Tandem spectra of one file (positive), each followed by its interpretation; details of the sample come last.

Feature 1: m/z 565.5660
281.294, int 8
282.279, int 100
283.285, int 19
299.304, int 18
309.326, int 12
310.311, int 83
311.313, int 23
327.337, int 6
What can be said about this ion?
[M+H]+ of C36H72N2O2; probably N-[2-(hexadecanoylamino)ethyl]octadecanamide, CCCCCCCCCCCCCCCCCC(=O)NCCNC(=O)CCCCCCCCCCCCCCC or a near isomer. Class: Fatty Acyls. It comes off at 567 s.
Chance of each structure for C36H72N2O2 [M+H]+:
  N-[2-(hexadecanoylamino)ethyl]octadecanamide, CCCCCCCCCCCCCCCCCC(=O)NCCNC(=O)CCCCCCCCCCCCCCC (73%)
  none of these (27%)
Peak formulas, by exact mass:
  327.337 C20H43N2O+
  310.311 C20H40NO+
  309.326 C20H41N2+
  299.304 C18H39N2O+
  282.279 C18H36NO+
  281.294 C18H37N2+

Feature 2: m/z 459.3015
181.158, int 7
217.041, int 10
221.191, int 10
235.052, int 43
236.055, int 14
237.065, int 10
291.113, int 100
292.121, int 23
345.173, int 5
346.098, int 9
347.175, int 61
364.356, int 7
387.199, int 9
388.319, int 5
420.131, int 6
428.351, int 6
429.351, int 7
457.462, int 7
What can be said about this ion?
Ion formula probably C28H44O3P+. This scan alone may not settle the call. It comes off at 567 s.
Peak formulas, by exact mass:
  347.175 C20H28O3P+
  292.121 C16H21O3P+•
  291.113 C16H20O3P+
  235.052 C12H12O3P+

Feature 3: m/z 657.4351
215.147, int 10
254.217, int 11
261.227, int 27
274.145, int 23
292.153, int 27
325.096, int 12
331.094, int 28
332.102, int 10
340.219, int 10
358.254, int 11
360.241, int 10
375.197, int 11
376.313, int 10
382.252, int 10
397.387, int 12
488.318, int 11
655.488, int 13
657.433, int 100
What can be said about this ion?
Ion formula probably C37H62NaO8+. This ion alone may not settle the call. It comes off at 567 s.

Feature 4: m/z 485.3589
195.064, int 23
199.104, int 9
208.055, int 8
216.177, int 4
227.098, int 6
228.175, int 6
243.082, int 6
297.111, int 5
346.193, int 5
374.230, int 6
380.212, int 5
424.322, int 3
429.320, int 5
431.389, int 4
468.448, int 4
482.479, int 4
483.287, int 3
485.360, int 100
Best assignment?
Ion formula probably C29H50NaO4+. This ion alone may not settle the call. It comes off at 569 s.

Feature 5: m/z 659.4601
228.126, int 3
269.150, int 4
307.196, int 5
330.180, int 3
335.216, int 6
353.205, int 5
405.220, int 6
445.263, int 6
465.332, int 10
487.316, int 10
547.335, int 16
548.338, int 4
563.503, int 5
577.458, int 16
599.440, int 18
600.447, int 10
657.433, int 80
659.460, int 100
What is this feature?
C36H64N2NaO7+; most likely C36H64N2O7 as [M+Na]+. No structure assigned. Class: Carboxylic acids and derivatives. This scan alone may not settle the call. It comes off at 571 s.
Peak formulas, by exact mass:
  659.460 C36H64N2NaO7+ (precursor)
  577.458 C34H61N2O5+ (loss of C2H3NaO2)
  547.335 C28H48N2NaO7+
  487.316 C26H44N2NaO5+
  335.216 C15H31N2O6+
  269.150 C13H21N2O4+

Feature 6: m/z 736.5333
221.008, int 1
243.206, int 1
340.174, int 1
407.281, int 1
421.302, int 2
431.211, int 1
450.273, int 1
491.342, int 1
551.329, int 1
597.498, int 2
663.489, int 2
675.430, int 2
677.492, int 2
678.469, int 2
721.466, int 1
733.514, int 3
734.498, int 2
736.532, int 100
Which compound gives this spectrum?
Ion formula probably C40H75NNaO9+. This ion alone may not settle the call. It comes off at 571 s.

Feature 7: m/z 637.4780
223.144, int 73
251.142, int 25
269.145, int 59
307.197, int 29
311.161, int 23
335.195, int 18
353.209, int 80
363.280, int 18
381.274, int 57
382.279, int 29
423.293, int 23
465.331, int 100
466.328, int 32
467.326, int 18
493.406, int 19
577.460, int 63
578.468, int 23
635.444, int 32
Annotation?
Ion formula probably C36H65N2O7+. This ion alone may not settle the call. It comes off at 573 s.
Peak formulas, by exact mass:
  466.328 C27H46O6+•
  465.331 C26H45N2O5+
  382.279 C18H40NO7+
  381.274 C21H37N2O4+
  335.195 C18H27N2O4+
  311.161 C15H23N2O5+
  251.142 C18H19O+
  223.144 C12H19N2O2+

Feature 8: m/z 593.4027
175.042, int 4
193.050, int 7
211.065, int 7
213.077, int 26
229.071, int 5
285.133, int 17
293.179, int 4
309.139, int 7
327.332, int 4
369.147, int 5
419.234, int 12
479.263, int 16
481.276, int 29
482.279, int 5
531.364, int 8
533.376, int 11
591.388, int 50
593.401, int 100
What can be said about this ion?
Ion formula probably C32H58NaO8+. This scan alone may not settle the call. It comes off at 575 s.

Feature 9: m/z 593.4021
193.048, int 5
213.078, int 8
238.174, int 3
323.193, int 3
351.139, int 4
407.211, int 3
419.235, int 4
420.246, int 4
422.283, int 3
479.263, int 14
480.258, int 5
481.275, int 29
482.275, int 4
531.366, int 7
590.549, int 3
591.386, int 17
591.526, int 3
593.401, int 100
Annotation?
Ion formula probably C32H58NaO8+. It comes off at 576 s.

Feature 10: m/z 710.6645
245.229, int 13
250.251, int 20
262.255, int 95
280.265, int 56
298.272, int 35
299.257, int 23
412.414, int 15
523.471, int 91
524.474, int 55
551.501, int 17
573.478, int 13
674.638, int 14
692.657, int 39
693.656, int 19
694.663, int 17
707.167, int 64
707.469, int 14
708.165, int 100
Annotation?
Composition C44H88NO5+; not identified further. It comes off at 576 s.

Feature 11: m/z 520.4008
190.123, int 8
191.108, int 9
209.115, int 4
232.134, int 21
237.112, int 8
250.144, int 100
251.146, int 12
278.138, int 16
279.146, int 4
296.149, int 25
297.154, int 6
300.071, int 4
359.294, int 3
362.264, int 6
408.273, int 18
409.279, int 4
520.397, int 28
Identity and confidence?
Ion formula probably C31H54NO5+. This scan alone may not settle the call. It comes off at 577 s.
Peak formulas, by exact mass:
  520.397 C31H54NO5+ (precursor)
  408.273 C23H38NO5+
  296.149 C15H22NO5+
  278.138 C15H20NO4+
  250.144 C14H20NO3+
  237.112 C13H17O4+
  232.134 C14H18NO2+
  190.123 C12H16NO+

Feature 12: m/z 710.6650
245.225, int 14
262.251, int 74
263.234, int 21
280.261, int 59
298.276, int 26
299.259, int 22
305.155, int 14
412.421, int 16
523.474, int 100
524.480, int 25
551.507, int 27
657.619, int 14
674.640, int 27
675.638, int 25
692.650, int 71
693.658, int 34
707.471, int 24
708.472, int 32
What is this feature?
Probably Cer 44:1;O4, C44H87NO5, as [M+H]+. It comes off at 580 s.

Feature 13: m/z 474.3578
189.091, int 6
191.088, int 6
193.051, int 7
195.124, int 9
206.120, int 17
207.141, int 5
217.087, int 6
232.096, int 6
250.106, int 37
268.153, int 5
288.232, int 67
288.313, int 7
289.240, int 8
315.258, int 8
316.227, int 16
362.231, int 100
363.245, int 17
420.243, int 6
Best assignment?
Ion formula probably C29H48NO4+. It comes off at 587 s.
Peak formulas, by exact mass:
  362.231 C21H32NO4+
  316.227 C20H30NO2+
  288.232 C19H30NO+
  268.153 C14H22NO4+
  250.106 C13H16NO4+
  232.096 C13H14NO3+
  189.091 C12H13O2+

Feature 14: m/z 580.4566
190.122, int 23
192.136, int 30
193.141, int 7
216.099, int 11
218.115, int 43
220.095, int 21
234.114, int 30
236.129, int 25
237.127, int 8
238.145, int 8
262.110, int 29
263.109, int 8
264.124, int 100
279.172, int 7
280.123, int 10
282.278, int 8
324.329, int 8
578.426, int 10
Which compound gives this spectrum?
Ion formula probably C34H62NO6+. This ion alone may not settle the call. It comes off at 588 s.
Peak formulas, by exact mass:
  282.278 C18H36NO+
  264.124 C14H18NO4+
  237.127 C17H17O+
  236.129 C13H18NO3+
  190.122 C12H16NO+

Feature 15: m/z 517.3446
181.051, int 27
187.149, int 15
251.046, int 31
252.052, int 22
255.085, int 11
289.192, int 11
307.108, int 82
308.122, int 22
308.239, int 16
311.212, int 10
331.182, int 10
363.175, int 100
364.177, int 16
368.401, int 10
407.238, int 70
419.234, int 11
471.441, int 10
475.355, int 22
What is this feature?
Composition C31H50O4P+; not identified further. This scan alone may not settle the call. It comes off at 592 s.

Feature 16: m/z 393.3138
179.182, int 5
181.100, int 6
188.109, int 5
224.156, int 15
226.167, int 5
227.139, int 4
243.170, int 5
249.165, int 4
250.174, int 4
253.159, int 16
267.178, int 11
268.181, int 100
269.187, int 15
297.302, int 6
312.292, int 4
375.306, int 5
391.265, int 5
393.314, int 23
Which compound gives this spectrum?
C28H41O+; most likely C28H40O as [M+H]+. No structure assigned. This scan alone may not settle the call. It comes off at 593 s.
Chance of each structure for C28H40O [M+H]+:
  Ergosta-4,6,8(14),22-tetraen-3-one, CC(C)C(C)C=CC(C)C1CCC2=C3C=CC4=CC(=O)CCC4(C)C3CCC21C (22%)
  C=C(C=CC(C)C1CCC2C3=CC=C4CCCCC4(C)C3CCC21C)C(C)C=O (5%)
  CC(C)C(C)C=CC(C)C1C=CC2C3=C(CCC21C)C1(C)CCC(=O)CC1=CC3 (in silico) (3%)
  none of these (70%)
Peak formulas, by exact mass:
  393.314 C28H41O+ (precursor)
  375.306 C28H39+ (loss of H2O)
  268.181 C19H24O+•
  253.159 C18H21O+
  249.165 C19H21+
  224.156 C17H20+•

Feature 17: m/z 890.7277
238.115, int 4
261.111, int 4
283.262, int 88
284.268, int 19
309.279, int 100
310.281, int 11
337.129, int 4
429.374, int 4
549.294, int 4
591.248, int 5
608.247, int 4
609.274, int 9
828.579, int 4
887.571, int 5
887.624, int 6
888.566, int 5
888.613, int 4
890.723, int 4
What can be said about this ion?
Ion formula probably C50H100NO11+. It comes off at 603 s.
Chance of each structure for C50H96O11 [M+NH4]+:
  CCCCCCCCC=CCCCCCCCC(=O)OCCOCCOCCOCCOCCOCCOCCOCCOC(=O)CCCCCCCCCCCCCCC (in silico) (20%)
  none of these (80%)
Peak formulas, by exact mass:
  890.723 C50H100NO11+ (precursor)
  429.374 C29H49O2+
  337.129 C17H21O7+
  309.279 C20H37O2+
  283.262 C18H35O2+
  261.111 C15H17O4+

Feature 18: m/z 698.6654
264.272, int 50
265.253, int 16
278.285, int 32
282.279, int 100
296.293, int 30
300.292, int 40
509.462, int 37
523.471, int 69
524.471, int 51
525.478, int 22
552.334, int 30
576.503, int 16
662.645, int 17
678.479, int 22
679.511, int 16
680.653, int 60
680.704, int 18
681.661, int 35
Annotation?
C43H88NO5+; most likely C43H87NO5 as [M+H]+. No structure assigned. It comes off at 605 s.

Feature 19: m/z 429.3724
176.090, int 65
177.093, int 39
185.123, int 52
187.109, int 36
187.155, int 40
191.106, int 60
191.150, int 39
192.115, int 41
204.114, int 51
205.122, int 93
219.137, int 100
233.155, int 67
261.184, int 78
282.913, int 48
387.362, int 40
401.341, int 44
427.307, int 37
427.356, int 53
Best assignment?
Composition C29H49O2+; not identified further. It comes off at 606 s.

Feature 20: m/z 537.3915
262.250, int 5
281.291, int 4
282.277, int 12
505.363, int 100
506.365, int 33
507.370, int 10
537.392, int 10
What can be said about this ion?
Ion formula probably C33H54NaO4+. It comes off at 609 s.
Peak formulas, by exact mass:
  537.392 C33H54NaO4+ (precursor)
  505.363 C32H50NaO3+ (loss of CH4O)

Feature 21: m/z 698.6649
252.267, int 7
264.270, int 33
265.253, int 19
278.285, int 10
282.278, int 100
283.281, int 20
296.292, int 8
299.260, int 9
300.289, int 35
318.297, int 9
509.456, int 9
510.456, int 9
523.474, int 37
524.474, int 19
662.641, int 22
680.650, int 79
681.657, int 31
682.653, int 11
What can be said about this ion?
Composition C43H88NO5+; not identified further. This scan alone may not settle the call. It comes off at 611 s.

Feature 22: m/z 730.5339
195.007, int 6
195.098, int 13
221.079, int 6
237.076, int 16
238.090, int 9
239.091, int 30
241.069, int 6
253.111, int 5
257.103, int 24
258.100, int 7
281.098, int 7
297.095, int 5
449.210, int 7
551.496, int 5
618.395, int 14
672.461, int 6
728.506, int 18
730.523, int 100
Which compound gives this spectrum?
Composition C40H77NO8P+; not identified further. This scan alone may not settle the call. It comes off at 612 s.

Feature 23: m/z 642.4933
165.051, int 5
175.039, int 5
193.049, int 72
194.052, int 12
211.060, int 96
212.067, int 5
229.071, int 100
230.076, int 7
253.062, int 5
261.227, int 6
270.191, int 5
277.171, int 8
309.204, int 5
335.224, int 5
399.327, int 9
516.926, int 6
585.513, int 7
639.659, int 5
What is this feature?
Ion formula probably C36H68NO8+. This ion alone may not settle the call. It comes off at 617 s.
Peak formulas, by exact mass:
  229.071 C10H13O6+
  211.060 C10H11O5+
  193.049 C10H9O4+
  175.039 C10H7O3+

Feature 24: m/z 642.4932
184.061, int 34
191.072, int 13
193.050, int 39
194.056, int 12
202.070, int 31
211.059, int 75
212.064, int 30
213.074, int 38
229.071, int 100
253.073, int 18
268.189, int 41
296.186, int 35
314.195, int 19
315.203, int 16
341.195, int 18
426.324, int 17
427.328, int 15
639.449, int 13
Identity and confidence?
Ion formula probably C36H68NO8+. This ion alone may not settle the call. It comes off at 618 s.
Peak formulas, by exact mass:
  341.195 C18H29O6+
  314.195 C16H28NO5+
  296.186 C16H26NO4+
  229.071 C10H13O6+
  211.059 C10H11O5+
  202.070 C8H12NO5+
  193.050 C10H9O4+
  191.072 C14H9N+•

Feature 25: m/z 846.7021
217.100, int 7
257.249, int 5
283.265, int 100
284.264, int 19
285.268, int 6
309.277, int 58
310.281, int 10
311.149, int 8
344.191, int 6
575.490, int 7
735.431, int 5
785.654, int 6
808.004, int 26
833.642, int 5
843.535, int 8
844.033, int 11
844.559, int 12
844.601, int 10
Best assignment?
Ion formula probably C48H96NO10+. This scan alone may not settle the call. It comes off at 619 s.

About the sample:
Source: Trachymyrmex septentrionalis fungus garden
Mass spectrometer: maXis
Material: fungus garden
Extract: dichloromethane/methanol
Method: C18 reversed phase, ESI, maXis Q-TOF
Data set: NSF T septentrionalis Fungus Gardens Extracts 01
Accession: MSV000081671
